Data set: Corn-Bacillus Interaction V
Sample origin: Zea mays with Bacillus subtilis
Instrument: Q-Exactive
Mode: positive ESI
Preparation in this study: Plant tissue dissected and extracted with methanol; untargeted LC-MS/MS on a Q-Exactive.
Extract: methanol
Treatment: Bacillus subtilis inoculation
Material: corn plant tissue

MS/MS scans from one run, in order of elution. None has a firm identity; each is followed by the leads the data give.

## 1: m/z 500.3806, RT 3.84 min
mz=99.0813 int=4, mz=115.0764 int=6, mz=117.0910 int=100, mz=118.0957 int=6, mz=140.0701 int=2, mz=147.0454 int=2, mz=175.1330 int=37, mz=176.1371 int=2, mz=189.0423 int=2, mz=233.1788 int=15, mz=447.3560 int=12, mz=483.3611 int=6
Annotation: Likely PPG (8), CC(O)COC(C)COC(C)COC(C)COC(C)COC(C)COC(C)COC(C)CO (C24H50O9, [M+NH4]+). (p = 0.75).
Ranked candidates for C24H50O9 [M+NH4]+: 0.75 PPG (8), CC(O)COC(C)COC(C)COC(C)COC(C)COC(C)COC(C)COC(C)CO | 0.05 OCCCOCCCOCCCOCCCOCCCOCCCOCCCOCCCO | 0.04 CC(O)COC(C)COC(C)COC(C)COCC(C)OCC(C)OCC(C)OCC(C)O | 0.16 none of these
Annotated peaks: 175.1330 C9H19O3+ | 117.0910 C6H13O2+ | 115.0764 C6H11O2+

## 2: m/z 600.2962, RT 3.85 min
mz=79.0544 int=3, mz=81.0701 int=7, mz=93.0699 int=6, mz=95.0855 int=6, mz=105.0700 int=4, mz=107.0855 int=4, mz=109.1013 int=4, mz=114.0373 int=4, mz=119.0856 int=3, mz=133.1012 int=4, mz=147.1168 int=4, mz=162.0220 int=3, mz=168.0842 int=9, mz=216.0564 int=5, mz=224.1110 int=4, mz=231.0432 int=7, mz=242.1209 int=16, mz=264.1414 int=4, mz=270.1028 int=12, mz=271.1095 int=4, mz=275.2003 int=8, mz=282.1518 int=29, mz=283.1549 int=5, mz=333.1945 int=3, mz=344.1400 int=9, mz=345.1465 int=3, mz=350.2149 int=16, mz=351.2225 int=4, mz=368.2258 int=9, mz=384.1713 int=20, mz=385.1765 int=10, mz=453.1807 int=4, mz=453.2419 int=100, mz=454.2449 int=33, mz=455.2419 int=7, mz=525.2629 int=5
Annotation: Best ion formula, uncertain: C28H46N3O9S+. This scan alone may not settle the call. (p = 0.69).
Annotated peaks: 525.2629 C26H41N2O7S+ (loss of C2H5NO2) | 453.2419 C23H37N2O5S+ | 384.1713 C18H28N2O5S+• | 368.2258 C20H34NO3S+ | 350.2149 C20H32NO2S+ | 282.1518 C15H24NO2S+ | 275.2003 C18H27O2+ | 270.1028 C18H12N3+ | 264.1414 C15H22NOS+ | 242.1209 C12H20NO2S+ | 224.1110 C12H18NOS+ | 168.0842 C9H14NS+ | 133.1012 C10H13+ | 107.0855 C8H11+ | 95.0855 C7H11+ | 93.0699 C7H9+ | 81.0701 C6H9+

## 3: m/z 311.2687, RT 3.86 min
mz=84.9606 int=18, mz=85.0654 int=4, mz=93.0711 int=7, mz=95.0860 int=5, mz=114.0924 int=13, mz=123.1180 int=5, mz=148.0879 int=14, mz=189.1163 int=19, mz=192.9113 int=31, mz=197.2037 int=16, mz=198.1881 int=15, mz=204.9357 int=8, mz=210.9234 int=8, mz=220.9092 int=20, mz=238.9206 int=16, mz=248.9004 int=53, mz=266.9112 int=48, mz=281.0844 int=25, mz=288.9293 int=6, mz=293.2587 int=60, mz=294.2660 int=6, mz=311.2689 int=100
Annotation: The ion is C18H35N2O2+. This scan alone may not settle the call. Much of the strong signal is not assigned to this ion.

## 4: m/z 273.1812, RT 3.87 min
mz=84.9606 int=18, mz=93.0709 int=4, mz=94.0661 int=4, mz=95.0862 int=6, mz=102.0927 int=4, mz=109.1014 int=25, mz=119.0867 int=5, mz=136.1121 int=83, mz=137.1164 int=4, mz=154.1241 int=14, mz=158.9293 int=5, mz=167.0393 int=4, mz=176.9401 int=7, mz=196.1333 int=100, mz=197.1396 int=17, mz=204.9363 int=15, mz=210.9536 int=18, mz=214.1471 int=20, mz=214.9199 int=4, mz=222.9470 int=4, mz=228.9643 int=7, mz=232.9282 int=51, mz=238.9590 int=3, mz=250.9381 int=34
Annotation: Ion C13H25N2O4+, likely [M+NH4]+ of C13H21NO4; structure open. (p = 0.80).
Annotated peaks: 196.1333 C11H18NO2+ (loss of C2H7NO2) | 136.1121 C9H14N+ | 109.1014 C8H13+ | 95.0862 C7H11+ | 94.0661 C6H8N+

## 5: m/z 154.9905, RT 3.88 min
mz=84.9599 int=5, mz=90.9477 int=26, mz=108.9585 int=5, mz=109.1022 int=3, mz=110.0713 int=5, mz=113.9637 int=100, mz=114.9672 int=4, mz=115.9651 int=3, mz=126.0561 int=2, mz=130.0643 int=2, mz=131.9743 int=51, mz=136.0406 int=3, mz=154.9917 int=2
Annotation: Reads as inorganic or metal-containing ion. (p = 0.80)

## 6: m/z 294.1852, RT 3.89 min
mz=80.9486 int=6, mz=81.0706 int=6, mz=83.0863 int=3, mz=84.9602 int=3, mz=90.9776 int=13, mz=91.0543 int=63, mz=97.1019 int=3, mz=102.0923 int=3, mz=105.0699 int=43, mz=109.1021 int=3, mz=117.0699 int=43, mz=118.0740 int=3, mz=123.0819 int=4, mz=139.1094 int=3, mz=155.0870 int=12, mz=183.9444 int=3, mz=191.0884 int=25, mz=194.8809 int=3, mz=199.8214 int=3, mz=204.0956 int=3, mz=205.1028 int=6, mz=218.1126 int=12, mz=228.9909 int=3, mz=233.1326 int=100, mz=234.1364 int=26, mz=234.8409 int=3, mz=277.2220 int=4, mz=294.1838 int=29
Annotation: Best ion formula, uncertain: C20H24NO+. This scan alone may not settle the call. (p = 0.70).
Annotated peaks: 294.1838 C20H24NO+ (precursor) | 233.1326 C18H17+ (loss of C2H7NO) | 117.0699 C9H9+ | 105.0699 C8H9+ | 91.0543 C7H7+ | 81.0706 C6H9+

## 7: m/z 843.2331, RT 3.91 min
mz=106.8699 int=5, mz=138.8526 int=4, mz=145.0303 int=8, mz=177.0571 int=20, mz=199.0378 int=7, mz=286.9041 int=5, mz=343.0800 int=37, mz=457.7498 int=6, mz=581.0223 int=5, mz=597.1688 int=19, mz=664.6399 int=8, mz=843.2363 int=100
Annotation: The ion is C38H44NaO20+. This scan alone may not settle the call.

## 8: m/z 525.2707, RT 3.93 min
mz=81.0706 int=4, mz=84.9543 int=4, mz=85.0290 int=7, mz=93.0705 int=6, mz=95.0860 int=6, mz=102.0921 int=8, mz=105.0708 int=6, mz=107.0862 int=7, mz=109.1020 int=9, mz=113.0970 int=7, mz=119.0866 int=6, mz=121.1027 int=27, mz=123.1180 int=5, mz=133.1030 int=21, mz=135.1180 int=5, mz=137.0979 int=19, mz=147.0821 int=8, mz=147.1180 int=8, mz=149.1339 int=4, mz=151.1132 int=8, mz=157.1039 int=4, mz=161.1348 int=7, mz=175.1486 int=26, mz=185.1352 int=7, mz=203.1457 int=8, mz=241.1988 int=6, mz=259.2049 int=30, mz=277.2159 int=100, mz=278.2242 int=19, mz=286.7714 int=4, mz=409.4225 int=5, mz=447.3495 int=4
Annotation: Ion C27H41O10+, likely [M+H]+ of C27H40O10; structure open. This scan alone may not settle the call. (p = 0.74).
Annotated peaks: 278.2242 C18H30O2+• | 277.2159 C18H29O2+ | 259.2049 C18H27O+ | 175.1486 C13H19+ | 119.0866 C9H11+ | 113.0970 C7H13O+ | 109.1020 C8H13+ | 107.0862 C8H11+ | 105.0708 C8H9+ | 95.0860 C7H11+ | 93.0705 C7H9+ | 85.0290 C4H5O2+ | 81.0706 C6H9+

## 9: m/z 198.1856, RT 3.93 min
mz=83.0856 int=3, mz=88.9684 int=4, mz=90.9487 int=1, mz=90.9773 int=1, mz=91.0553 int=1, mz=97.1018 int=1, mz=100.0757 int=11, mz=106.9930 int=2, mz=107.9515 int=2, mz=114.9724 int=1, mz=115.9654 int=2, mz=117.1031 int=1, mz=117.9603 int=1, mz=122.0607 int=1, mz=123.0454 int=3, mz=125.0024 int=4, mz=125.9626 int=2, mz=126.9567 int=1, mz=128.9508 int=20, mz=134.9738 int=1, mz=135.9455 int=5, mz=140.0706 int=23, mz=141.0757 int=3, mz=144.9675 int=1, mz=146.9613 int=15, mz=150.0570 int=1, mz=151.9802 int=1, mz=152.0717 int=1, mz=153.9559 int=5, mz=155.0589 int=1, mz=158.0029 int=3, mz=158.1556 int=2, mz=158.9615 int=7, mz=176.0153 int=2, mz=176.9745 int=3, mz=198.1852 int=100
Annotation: Best ion formula, uncertain: C12H24NO+. The call may need more than this one scan.

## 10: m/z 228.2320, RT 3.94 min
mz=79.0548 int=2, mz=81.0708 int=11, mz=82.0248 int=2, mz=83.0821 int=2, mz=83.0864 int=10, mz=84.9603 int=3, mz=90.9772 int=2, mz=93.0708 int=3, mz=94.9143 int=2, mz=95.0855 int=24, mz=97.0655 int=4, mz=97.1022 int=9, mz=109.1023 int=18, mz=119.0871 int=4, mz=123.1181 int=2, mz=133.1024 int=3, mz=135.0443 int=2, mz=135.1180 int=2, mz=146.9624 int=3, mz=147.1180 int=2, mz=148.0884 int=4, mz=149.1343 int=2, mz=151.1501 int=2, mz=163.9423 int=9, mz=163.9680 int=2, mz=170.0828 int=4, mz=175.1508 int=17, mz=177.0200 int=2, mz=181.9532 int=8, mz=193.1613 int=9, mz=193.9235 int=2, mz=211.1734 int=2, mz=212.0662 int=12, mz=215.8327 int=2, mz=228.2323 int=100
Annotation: The ion is C14H30NO+. This scan alone may not settle the call.

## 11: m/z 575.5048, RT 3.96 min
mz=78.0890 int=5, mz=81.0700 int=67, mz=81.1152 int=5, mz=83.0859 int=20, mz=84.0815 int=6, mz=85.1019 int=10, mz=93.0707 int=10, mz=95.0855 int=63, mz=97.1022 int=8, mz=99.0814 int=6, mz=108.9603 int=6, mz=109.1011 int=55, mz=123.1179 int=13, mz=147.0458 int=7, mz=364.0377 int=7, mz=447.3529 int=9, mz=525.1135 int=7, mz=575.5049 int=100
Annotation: Ion C37H67O4+, likely [M+H-H2O]+ of C37H68O5; structure open. Class: Glycerolipids. This scan alone may not settle the call. (p = 0.89).
Annotated peaks: 575.5049 C37H67O4+ (precursor) | 109.1011 C8H13+ | 99.0814 C6H11O+ | 97.1022 C7H13+ | 95.0855 C7H11+ | 93.0707 C7H9+ | 85.1019 C6H13+ | 83.0859 C6H11+ | 81.0700 C6H9+

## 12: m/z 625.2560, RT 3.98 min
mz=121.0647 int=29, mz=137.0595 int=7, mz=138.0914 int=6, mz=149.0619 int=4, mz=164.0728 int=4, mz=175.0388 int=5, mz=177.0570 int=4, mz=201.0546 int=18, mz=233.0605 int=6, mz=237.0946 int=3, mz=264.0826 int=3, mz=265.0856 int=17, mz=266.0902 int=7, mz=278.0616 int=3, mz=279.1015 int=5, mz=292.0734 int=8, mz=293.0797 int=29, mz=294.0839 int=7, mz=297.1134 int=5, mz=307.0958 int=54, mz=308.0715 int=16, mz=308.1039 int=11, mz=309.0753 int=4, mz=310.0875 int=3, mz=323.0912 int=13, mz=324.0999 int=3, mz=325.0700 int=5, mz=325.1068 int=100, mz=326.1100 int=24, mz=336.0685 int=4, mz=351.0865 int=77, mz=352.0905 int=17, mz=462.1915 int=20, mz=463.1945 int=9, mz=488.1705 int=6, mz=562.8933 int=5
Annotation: [M+H]+ of C36H36N2O8; best candidate, uncertain: Grossamide or its isomer, COc1cc(C2Oc3c(OC)cc(C=CC(=O)NCCc4ccc(O)cc4)cc3C2C(=O)NCCc2ccc(O)cc2)ccc1O. (p = 0.52).
Ranked candidates for C36H36N2O8 [M+H]+: 0.52 Grossamide or its isomer, COc1cc(C2Oc3c(OC)cc(C=CC(=O)NCCc4ccc(O)cc4)cc3C2C(=O)NCCc2ccc(O)cc2)ccc1O | 0.03 COc1cc(C=C(C(=O)NCCc2ccc(O)cc2)C(=Cc2ccc(O)c(OC)c2)C(=O)NCCc2ccc(O)cc2)ccc1O | 0.45 none of these
Annotated peaks: 488.1705 C28H26NO7+ | 462.1915 C27H28NO6+ | 351.0865 C20H15O6+ | 325.1068 C19H17O5+ | 325.0700 C18H13O6+ | 323.0912 C19H15O5+ | 308.1039 C19H16O4+• | 307.0958 C19H15O4+ | 297.1134 C18H17O4+ | 293.0797 C18H13O4+ | 279.1015 C18H15O3+ | 265.0856 C17H13O3+ | 233.0605 C16H9O2+ | 201.0546 C12H9O3+ | 175.0388 C10H7O3+ | 138.0914 C8H12NO+ | 137.0595 C8H9O2+ | 121.0647 C8H9O+

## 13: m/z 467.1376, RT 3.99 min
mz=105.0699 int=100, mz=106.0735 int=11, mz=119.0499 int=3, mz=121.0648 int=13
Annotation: Small ions: 121.0648 C8H9O+, 105.0699 C8H9+.

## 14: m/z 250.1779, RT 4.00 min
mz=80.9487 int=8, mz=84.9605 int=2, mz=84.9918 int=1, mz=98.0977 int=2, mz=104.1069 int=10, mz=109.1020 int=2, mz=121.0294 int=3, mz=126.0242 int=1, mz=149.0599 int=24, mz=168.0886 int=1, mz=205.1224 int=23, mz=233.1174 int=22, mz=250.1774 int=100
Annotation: The ion is C13H25NNaO2+. This ion alone may not settle the call.

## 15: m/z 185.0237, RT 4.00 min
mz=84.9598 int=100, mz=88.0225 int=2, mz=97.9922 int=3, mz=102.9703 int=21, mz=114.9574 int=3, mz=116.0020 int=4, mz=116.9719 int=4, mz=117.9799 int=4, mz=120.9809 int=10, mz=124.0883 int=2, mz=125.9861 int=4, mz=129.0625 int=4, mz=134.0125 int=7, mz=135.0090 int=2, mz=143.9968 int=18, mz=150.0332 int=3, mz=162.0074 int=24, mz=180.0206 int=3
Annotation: Reads as calcium adduct ion (CaC5H9N2O3+). (p = 0.93)

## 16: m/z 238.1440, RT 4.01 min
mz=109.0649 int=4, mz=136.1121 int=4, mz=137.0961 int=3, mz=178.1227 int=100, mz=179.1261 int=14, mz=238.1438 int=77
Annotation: Ion C13H20NO3+, likely [M+H]+ of C13H19NO3; structure open. (p = 0.77).
Annotated peaks: 238.1438 C13H20NO3+ (precursor) | 178.1227 C11H16NO+ (loss of C2H4O2) | 136.1121 C9H14N+
